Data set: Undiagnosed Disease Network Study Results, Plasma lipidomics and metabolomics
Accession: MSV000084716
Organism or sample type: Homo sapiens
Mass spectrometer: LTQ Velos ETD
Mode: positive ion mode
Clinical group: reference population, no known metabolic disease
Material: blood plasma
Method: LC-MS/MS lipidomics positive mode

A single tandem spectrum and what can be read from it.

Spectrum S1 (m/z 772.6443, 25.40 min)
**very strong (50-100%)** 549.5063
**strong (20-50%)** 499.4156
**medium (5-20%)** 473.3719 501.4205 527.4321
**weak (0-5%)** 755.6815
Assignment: Best ion formula, uncertain: C48H86NO6+. This scan alone may not settle the call.
